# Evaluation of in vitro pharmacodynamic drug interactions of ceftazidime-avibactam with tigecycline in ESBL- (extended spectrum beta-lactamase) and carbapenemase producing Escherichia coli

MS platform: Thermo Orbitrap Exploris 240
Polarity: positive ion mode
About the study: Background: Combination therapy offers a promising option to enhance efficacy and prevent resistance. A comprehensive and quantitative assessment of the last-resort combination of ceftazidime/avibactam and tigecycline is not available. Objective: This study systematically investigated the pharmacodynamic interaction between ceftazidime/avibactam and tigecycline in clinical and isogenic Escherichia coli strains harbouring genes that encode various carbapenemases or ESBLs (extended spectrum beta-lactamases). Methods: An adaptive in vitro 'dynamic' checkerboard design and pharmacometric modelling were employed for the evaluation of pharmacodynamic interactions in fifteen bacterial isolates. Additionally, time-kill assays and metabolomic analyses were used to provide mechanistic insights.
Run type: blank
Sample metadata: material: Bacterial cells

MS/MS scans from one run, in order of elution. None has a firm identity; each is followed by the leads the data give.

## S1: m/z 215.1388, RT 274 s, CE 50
**DOMINANT (over 50%)** 70.065 [C4H8N+]
**MINOR (4 to 15%)** 49.980	88.267	109.325
Likely H-Pro-Val-OH, CC(C)C(NC(=O)C1CCCN1)C(=O)O or a close isomer (C10H18N2O3, [M+H]+). Class: Carboxylic acids and derivatives. This scan alone may not settle the call.
Possible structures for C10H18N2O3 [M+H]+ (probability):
- H-Pro-Val-OH, CC(C)C(NC(=O)C1CCCN1)C(=O)O 0.73
- other 0.27

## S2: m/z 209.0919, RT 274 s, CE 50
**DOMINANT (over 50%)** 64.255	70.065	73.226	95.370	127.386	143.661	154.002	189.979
The ion is C10H13N2O3+. This scan alone may not settle the call. Some main peaks are unassigned, so the spectrum may be mixed.

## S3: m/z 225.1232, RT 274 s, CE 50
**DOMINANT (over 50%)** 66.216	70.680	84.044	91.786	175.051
The ion is C11H17N2O3+. This scan alone may not settle the call. Some main peaks are unassigned, so the spectrum may be mixed.

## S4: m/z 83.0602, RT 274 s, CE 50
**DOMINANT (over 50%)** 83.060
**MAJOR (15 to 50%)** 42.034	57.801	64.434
The ion is C4H7N2+. This scan alone may not settle the call.

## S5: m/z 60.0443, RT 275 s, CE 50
**DOMINANT (over 50%)** 60.044 [C2H6NO+ (precursor)]
**MAJOR (15 to 50%)** 43.018 [C2H3O+ (loss of NH3)]
**TRACE (up to 4%)** 42.034 [C2H4N+ (loss of H2O)]
The ion is C2H6NO+.

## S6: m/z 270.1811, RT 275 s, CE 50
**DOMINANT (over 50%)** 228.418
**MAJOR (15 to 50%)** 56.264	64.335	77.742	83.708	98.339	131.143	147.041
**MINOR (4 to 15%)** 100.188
The ion is C13H24N3O3+. This scan alone may not settle the call. Some main peaks are unassigned, so the spectrum may be mixed.

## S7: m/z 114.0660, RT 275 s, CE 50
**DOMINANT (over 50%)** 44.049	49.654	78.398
The ion is C4H8N3O+. This scan alone may not settle the call. Some main peaks are unassigned, so the spectrum may be mixed. The spectrum may be mixed.

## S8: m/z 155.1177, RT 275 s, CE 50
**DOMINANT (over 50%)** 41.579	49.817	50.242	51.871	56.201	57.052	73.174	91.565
The ion is C8H15N2O+. This scan alone may not settle the call. Some main peaks are unassigned, so the spectrum may be mixed.

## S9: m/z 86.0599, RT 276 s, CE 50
**DOMINANT (over 50%)** 44.049 [C2H6N+ (loss of C2H2O)]	86.060 [C4H8NO+ (precursor)]
**MAJOR (15 to 50%)** 41.039 [C3H5+ (loss of CH3NO)]
Ion C4H8NO+, likely [M+H]+ of C4H7NO; structure open. This scan alone may not settle the call. The spectrum may be mixed.
Possible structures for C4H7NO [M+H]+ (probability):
- pyrrolidin-3-one, O=C1CCNC1 0.09
- 2-methylazetidin-3-one, CC1NCC1=O 0.03
- other 0.88

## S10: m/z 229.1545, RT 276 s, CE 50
**DOMINANT (over 50%)** 70.065 [C4H8N+]
**MINOR (4 to 15%)** 53.028	70.979	128.173
Best ion formula, uncertain: C11H21N2O3+.

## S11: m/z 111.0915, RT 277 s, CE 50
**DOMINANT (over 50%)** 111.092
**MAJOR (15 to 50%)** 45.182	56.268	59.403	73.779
The ion is C6H11N2+. This ion alone may not settle the call.

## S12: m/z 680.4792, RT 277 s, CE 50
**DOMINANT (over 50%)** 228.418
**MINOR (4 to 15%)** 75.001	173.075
The ion is C42H67NO4P+. This ion alone may not settle the call. Some main peaks are unassigned, so the spectrum may be mixed.

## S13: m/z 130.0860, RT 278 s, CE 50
**DOMINANT (over 50%)** 84.044 [C4H6NO+ (loss of C2H6O)]
**MAJOR (15 to 50%)** 84.081 [C5H10N+ (loss of CH2O2)]	130.086 [C6H12NO2+ (precursor)]
**MINOR (4 to 15%)** 56.049 [C3H6N+ (loss of C3H6O2)]	57.070 [C4H9+ (loss of C2H3NO2)]	85.052
Ion C6H12NO2+, likely [M+H]+ of C6H11NO2; structure open. The spectrum may be mixed.

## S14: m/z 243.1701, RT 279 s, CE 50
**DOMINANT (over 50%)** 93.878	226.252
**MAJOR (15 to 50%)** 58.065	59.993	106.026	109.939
The ion is C12H23N2O3+. This scan alone may not settle the call. Some main peaks are unassigned, so the spectrum may be mixed. The spectrum may be mixed.

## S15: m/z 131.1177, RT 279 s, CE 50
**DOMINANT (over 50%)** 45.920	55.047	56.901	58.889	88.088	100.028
Best ion formula, uncertain: C6H15N2O+. Some main peaks are unassigned, so the spectrum may be mixed.

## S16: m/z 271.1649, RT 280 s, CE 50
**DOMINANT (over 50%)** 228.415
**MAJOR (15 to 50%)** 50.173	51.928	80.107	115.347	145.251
Best ion formula, uncertain: C13H23N2O4+. This ion alone may not settle the call. Some main peaks are unassigned, so the spectrum may be mixed.
